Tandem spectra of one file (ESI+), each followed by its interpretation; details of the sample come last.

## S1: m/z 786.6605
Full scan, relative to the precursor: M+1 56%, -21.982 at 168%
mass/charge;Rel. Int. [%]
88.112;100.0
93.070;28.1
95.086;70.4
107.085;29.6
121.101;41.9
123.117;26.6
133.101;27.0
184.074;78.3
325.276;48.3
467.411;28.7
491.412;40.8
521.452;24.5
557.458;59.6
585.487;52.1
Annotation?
Low-mass fragments fit 133.101 C10H13+, 121.101 C9H13+, 107.085 C8H11+, 95.086 C7H11+, 93.070 C7H9+, 88.112 C5H14N+. tR 19.5 min. Energy setting: 30.

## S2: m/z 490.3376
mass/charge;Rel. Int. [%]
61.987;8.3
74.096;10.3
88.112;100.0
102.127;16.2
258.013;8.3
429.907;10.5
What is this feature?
Low-mass fragments fit 102.127 C6H16N+, 88.112 C5H14N+, 74.096 C4H12N+. The spectrum may be mixed. tR 19.5 min. Energy setting: 30.

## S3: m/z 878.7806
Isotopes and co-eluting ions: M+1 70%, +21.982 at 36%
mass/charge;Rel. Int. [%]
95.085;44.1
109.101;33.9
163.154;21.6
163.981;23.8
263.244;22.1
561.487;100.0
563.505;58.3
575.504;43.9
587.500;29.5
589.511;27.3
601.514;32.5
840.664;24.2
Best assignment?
Ion formula probably C54H104NO7+. tR 19.4 min. Energy setting: 30.

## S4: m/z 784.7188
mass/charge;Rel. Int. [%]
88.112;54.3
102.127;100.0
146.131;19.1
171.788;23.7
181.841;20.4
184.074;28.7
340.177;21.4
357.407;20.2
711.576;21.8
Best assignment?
Ion formula probably C51H94NO4+. A better scan would help confirm this. The spectrum may be mixed. tR 19.4 min. Energy setting: 30.

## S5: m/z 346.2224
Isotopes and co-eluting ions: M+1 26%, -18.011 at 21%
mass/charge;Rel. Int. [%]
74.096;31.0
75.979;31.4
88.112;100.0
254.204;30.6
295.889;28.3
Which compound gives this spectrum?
Ion formula probably C17H32NO6+. A better scan would help confirm this. Estimated probability 0.88. tR 19.5 min. Energy setting: 30.
Candidates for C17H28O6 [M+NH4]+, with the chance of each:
  CCCCCCCCCCC(C(=O)O)C1(C(=O)O)CCC(=O)O1 (21%)
  not listed (79%)
Peak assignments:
  74.096 = C4H12N+
  88.112 = C5H14N+

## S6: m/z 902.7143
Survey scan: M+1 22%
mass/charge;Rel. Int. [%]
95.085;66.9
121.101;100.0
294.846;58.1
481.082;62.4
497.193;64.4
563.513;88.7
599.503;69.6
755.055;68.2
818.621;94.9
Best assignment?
Ion formula probably C58H94NO6+. The selected precursor is its M+2 isotope peak. tR 19.5 min. Energy setting: 30.

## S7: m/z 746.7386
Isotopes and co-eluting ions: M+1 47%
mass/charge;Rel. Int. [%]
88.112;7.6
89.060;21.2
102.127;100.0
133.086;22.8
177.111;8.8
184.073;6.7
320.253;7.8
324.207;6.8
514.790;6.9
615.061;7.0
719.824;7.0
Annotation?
Ion formula probably C49H96NO3+. Estimated probability 0.63. tR 19.5 min. Energy setting: 30.
Peak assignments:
  88.112 = C5H14N+
  102.127 = C6H16N+

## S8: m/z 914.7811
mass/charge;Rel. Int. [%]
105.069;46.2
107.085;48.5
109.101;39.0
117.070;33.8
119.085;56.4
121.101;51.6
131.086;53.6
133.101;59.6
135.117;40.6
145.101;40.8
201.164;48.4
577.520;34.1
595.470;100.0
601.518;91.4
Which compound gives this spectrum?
Composition C57H104NO7+; not identified further. Class: Glycerolipids. Estimated probability 0.91. The spectrum may be mixed. tR 19.4 min. Energy setting: 30.
Peak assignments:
  105.069 = C8H9+
  107.085 = C8H11+
  109.101 = C8H13+
  117.070 = C9H9+
  119.085 = C9H11+
  121.101 = C9H13+
  131.086 = C10H11+
  133.101 = C10H13+
  135.117 = C10H15+
  145.101 = C11H13+
  201.164 = C15H21+
  577.520 = C37H69O4+
  601.518 = C39H69O4+

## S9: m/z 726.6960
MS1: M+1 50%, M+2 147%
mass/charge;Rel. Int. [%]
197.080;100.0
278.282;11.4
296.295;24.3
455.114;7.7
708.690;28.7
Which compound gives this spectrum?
Ion formula probably C45H92NO5+. A better scan would help confirm this. tR 19.4 min. Energy setting: 30.

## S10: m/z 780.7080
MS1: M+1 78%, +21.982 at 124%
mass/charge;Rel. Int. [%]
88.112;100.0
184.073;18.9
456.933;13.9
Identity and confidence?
Ion formula probably C48H94NO6+. A better scan would help confirm this. Estimated probability 0.86. tR 19.4 min. Energy setting: 30.
Peak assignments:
  184.073 = C9H12O4+•

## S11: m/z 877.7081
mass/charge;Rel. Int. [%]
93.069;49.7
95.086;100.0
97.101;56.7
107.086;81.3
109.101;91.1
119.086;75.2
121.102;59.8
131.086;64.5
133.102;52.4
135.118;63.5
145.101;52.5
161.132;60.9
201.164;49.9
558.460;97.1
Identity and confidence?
Composition C56H94NO6+; not identified further. The selected precursor is its M+1 isotope peak. Estimated probability 0.91. tR 19.5 min. Energy setting: 30.

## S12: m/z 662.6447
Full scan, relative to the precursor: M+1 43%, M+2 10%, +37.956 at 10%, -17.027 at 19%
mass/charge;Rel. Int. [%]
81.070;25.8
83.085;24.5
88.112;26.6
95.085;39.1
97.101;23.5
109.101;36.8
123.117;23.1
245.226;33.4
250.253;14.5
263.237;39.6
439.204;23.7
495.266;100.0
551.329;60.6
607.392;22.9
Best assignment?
Composition C43H84NO3+; not identified further. Class: Sphingolipids. A better scan would help confirm this. Estimated probability 0.96. tR 19.5 min. Energy setting: 30.
Peak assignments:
  81.070 = C6H9+
  83.085 = C6H11+
  88.112 = C5H14N+
  95.085 = C7H11+
  97.101 = C7H13+
  109.101 = C8H13+
  123.117 = C9H15+
  245.226 = C18H29+
  250.253 = C17H32N+
  263.237 = C18H31O+

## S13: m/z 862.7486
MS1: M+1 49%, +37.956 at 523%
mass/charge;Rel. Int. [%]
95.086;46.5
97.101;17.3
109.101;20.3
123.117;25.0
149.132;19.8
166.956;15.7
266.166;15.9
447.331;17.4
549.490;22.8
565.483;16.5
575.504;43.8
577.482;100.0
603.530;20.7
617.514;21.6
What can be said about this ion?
Ion formula probably C53H100NO7+. tR 19.5 min. Energy setting: 30.
Peak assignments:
  95.086 = C7H11+
  97.101 = C7H13+
  109.101 = C8H13+
  123.117 = C9H15+
  149.132 = C11H17+
  266.166 = C19H22O+•
  447.331 = C24H47O7+
  565.483 = C35H65O5+
  577.482 = C36H65O5+
  617.514 = C39H69O5+

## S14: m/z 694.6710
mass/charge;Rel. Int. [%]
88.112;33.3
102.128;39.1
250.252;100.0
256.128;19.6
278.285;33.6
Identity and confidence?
Ion formula probably C44H88NO4+. A better scan would help confirm this. Estimated probability 0.71. tR 19.5 min. Energy setting: 30.
Peak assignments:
  88.112 = C5H14N+
  102.128 = C6H16N+
  250.252 = C17H32N+

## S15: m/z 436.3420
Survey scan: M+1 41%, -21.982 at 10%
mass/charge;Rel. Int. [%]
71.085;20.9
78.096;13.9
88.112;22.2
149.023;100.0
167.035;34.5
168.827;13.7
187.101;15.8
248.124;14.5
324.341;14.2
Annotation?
Composition C26H46NO4+; not identified further. Class: Benzene and substituted derivatives. A better scan would help confirm this. Estimated probability 0.98. tR 19.5 min. Energy setting: 30.
Peak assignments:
  71.085 = C5H11+
  149.023 = C8H5O3+
  167.035 = C8H7O4+

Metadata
Source: Caenorhabditis elegans
Instrument: Thermo Orbitrap ID-X Tribrid
Study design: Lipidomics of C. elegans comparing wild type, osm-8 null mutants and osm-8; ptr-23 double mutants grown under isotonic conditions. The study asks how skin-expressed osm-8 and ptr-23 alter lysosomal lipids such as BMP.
Sample metadata: medium: NGM plates with OP50, 51 mM NaCl; method: positive mode lipidomics, C18; genotype: wild type; time: day 1 adult; material: whole worms (day 1 adults)
Data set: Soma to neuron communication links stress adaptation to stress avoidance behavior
